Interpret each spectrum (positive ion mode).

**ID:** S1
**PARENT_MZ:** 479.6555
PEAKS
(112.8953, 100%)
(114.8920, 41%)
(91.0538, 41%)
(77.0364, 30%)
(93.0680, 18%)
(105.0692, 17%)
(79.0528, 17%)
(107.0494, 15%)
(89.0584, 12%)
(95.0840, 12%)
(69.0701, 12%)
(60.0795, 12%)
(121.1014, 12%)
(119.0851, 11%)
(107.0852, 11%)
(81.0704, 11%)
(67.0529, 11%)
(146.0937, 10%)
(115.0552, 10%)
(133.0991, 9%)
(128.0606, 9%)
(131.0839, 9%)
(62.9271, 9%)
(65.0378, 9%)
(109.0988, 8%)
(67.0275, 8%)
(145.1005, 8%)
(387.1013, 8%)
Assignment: Low-mass fragments fit 121.1014 C9H13+, 119.0851 C9H11+, 107.0852 C8H11+, 107.0494 C7H7O+, 91.0538 C7H7+, 81.0704 C6H9+, 69.0701 C5H9+. Commonly read as 91.0538 (benzyl or tropylium), though other structures fit. No formula scored well. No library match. Retention 660 s.

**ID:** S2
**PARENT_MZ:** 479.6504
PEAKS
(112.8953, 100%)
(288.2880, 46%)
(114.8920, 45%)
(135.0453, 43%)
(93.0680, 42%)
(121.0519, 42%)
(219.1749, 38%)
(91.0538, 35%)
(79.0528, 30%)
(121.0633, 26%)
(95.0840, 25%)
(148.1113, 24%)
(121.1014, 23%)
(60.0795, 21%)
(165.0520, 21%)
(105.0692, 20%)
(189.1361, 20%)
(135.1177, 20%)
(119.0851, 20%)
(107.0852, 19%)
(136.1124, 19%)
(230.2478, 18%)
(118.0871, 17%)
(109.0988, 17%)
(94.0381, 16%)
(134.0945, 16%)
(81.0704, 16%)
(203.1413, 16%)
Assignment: Low-mass fragments fit 136.1124 C9H14N+, 121.1014 C9H13+, 119.0851 C9H11+, 107.0852 C8H11+, 91.0538 C7H7+, 81.0704 C6H9+. Commonly read as 91.0538 (benzyl or tropylium), though other structures fit. No formula scored well. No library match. Retention 660 s.

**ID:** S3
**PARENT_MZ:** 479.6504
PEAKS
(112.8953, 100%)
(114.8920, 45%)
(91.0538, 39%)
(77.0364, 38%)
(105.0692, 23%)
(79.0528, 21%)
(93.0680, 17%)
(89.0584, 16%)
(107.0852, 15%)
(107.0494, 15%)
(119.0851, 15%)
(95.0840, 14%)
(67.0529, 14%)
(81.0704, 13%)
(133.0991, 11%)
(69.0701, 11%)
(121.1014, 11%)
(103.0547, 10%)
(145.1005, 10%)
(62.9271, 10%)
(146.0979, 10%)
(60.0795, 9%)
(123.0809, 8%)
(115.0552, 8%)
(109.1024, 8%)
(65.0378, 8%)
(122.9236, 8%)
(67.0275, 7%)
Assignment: Low-mass fragments fit 123.0809 C8H11O+, 121.1014 C9H13+, 119.0851 C9H11+, 107.0852 C8H11+, 107.0494 C7H7O+, 103.0547 C8H7+, 91.0538 C7H7+, 81.0704 C6H9+, 69.0701 C5H9+. Commonly read as 91.0538 (benzyl or tropylium), though other structures fit. No formula scored well. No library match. Retention 660 s.

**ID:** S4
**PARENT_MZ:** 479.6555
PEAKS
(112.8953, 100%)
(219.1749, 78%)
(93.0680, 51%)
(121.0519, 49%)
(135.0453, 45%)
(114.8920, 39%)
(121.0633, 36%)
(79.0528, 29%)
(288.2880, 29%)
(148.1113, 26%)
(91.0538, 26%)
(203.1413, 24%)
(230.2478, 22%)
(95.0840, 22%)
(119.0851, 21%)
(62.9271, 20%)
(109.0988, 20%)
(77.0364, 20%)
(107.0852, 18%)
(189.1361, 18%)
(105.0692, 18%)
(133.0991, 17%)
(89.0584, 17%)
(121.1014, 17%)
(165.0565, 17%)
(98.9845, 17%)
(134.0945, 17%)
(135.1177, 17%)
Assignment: Low-mass fragments fit 121.1014 C9H13+, 119.0851 C9H11+, 107.0852 C8H11+, 91.0538 C7H7+. Commonly read as 91.0538 (benzyl or tropylium), though other structures fit. No formula scored well. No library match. Retention 661 s.

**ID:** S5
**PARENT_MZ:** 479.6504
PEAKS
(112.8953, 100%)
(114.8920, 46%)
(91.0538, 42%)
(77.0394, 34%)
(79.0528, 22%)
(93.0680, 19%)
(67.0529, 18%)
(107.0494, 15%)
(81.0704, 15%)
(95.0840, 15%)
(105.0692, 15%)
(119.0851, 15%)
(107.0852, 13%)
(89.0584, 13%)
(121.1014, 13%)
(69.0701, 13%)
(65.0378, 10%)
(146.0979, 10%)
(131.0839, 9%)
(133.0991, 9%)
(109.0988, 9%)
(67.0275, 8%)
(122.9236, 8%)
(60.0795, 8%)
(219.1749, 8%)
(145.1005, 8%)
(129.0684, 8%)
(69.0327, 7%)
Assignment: Low-mass fragments fit 121.1014 C9H13+, 119.0851 C9H11+, 107.0852 C8H11+, 107.0494 C7H7O+, 91.0538 C7H7+, 81.0704 C6H9+, 69.0701 C5H9+. Commonly read as 91.0538 (benzyl or tropylium), though other structures fit. No formula scored well. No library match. Retention 661 s.

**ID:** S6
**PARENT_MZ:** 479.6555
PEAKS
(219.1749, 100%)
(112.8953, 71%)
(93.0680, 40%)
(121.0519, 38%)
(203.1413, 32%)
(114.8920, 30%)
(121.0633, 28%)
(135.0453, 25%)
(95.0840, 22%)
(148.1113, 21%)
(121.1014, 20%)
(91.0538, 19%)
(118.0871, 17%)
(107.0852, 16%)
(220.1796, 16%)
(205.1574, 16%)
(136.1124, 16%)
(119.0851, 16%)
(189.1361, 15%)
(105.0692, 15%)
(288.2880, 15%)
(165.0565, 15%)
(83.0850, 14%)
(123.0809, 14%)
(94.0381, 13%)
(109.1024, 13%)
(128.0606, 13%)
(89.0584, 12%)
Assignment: Low-mass fragments fit 136.1124 C9H14N+, 123.0809 C8H11O+, 121.1014 C9H13+, 119.0851 C9H11+, 107.0852 C8H11+, 91.0538 C7H7+. Commonly read as 91.0538 (benzyl or tropylium), though other structures fit. No formula scored well. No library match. Retention 661 s.

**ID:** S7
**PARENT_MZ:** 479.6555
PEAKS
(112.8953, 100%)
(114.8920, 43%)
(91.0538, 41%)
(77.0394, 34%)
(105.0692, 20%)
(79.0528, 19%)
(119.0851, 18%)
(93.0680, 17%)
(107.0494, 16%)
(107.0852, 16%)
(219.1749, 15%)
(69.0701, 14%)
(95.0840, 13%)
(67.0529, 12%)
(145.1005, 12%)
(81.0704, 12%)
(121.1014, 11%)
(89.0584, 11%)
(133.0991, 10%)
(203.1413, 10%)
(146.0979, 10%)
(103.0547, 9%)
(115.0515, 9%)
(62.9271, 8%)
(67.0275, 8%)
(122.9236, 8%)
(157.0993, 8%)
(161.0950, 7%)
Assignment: Low-mass fragments fit 121.1014 C9H13+, 119.0851 C9H11+, 107.0852 C8H11+, 107.0494 C7H7O+, 103.0547 C8H7+, 91.0538 C7H7+, 81.0704 C6H9+, 69.0701 C5H9+. Commonly read as 91.0538 (benzyl or tropylium), though other structures fit. No formula scored well. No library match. Retention 661 s.

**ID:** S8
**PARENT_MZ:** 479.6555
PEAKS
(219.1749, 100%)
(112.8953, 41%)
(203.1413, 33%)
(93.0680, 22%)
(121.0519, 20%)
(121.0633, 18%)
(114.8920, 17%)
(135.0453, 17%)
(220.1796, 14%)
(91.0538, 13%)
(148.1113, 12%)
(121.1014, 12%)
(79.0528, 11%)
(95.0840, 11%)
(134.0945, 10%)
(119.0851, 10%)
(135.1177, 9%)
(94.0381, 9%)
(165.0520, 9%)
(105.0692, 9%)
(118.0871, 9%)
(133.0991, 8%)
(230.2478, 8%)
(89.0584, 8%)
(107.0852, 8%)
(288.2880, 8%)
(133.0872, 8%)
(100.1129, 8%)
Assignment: Low-mass fragments fit 121.1014 C9H13+, 119.0851 C9H11+, 107.0852 C8H11+, 91.0538 C7H7+. No formula scored well. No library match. Retention 662 s.

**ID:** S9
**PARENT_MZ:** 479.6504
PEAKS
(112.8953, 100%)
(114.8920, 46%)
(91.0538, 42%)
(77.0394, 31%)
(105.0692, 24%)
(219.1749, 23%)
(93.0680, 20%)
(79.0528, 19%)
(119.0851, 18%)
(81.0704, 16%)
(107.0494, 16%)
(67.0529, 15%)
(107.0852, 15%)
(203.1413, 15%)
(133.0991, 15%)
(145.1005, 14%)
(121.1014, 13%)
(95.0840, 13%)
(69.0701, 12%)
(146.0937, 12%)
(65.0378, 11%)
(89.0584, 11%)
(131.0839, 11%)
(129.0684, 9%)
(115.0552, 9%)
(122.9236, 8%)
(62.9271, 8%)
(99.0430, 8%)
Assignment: Low-mass fragments fit 121.1014 C9H13+, 119.0851 C9H11+, 107.0852 C8H11+, 107.0494 C7H7O+, 91.0538 C7H7+, 81.0704 C6H9+, 69.0701 C5H9+. Commonly read as 91.0538 (benzyl or tropylium), though other structures fit. No formula scored well. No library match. Retention 662 s.

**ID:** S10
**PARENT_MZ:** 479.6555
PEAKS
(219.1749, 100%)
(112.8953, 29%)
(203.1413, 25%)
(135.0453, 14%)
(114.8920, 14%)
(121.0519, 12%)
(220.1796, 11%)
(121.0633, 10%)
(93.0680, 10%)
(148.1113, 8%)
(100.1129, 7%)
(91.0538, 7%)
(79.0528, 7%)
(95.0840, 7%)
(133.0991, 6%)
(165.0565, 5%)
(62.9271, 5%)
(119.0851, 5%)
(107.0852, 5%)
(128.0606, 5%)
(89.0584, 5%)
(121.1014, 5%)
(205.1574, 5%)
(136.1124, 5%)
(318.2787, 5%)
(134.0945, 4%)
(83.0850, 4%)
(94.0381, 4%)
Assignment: Low-mass fragments fit 119.0851 C9H11+, 107.0852 C8H11+, 91.0538 C7H7+. No formula scored well. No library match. Retention 662 s.

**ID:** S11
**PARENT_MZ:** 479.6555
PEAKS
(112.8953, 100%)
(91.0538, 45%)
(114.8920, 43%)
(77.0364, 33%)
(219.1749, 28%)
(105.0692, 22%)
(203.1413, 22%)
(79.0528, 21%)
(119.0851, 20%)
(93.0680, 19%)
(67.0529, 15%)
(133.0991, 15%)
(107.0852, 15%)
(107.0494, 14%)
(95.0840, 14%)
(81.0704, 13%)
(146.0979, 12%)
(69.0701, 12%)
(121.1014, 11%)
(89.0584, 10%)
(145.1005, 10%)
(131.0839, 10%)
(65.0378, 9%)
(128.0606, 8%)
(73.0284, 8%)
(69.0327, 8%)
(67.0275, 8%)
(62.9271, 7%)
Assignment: Low-mass fragments fit 121.1014 C9H13+, 119.0851 C9H11+, 107.0852 C8H11+, 107.0494 C7H7O+, 91.0538 C7H7+, 81.0704 C6H9+, 73.0284 C3H5O2+, 69.0701 C5H9+. Commonly read as 91.0538 (benzyl or tropylium), though other structures fit. No formula scored well. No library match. Retention 662 s.

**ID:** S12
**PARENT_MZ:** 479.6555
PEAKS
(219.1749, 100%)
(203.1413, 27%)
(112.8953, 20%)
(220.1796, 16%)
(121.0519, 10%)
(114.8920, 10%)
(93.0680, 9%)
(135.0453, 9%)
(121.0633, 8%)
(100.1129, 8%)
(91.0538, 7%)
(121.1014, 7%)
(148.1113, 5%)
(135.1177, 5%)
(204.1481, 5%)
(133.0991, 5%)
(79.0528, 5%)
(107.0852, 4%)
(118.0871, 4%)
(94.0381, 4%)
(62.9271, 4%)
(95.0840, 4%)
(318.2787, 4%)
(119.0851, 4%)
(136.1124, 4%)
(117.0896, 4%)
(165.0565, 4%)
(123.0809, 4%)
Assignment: Low-mass fragments fit 121.1014 C9H13+, 91.0538 C7H7+. No formula scored well. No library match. Retention 663 s.

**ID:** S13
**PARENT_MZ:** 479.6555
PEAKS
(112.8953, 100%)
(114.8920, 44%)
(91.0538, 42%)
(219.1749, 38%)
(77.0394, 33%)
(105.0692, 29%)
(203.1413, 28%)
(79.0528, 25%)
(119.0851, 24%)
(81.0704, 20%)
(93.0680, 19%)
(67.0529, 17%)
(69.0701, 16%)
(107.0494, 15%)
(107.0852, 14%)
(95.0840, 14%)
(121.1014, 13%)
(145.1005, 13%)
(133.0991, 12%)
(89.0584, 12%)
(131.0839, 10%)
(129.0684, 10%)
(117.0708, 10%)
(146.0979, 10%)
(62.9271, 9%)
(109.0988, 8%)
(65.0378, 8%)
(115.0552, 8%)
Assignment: Low-mass fragments fit 121.1014 C9H13+, 119.0851 C9H11+, 107.0852 C8H11+, 107.0494 C7H7O+, 91.0538 C7H7+, 81.0704 C6H9+, 69.0701 C5H9+. Commonly read as 91.0538 (benzyl or tropylium), though other structures fit. No formula scored well. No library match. Retention 663 s.

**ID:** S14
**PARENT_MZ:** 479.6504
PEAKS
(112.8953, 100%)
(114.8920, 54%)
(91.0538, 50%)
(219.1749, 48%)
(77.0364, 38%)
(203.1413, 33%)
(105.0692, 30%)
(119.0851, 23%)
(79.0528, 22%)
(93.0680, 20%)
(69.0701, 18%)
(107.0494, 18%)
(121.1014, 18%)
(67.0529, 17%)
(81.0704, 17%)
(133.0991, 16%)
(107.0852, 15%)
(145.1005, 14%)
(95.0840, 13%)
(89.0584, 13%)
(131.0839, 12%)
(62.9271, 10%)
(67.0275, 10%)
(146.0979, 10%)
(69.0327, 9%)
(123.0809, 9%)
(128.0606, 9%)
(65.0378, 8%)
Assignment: Low-mass fragments fit 123.0809 C8H11O+, 121.1014 C9H13+, 119.0851 C9H11+, 107.0852 C8H11+, 107.0494 C7H7O+, 91.0538 C7H7+, 81.0704 C6H9+, 69.0701 C5H9+. Commonly read as 91.0538 (benzyl or tropylium), though other structures fit. No formula scored well. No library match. Retention 663 s.

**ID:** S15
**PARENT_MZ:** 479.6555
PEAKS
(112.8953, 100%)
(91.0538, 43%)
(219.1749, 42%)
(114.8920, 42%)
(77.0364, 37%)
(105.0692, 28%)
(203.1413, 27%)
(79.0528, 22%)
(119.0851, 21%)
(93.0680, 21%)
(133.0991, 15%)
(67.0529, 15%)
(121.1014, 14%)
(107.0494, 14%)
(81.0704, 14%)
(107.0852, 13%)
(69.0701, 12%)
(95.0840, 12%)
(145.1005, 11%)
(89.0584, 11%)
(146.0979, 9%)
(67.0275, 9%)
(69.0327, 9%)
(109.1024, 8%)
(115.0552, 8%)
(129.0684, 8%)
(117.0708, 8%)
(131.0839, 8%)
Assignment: Low-mass fragments fit 121.1014 C9H13+, 119.0851 C9H11+, 107.0852 C8H11+, 107.0494 C7H7O+, 91.0538 C7H7+, 81.0704 C6H9+, 69.0701 C5H9+. Commonly read as 91.0538 (benzyl or tropylium), though other structures fit. No formula scored well. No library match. Retention 664 s.

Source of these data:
Organism listed for the study: Water
Run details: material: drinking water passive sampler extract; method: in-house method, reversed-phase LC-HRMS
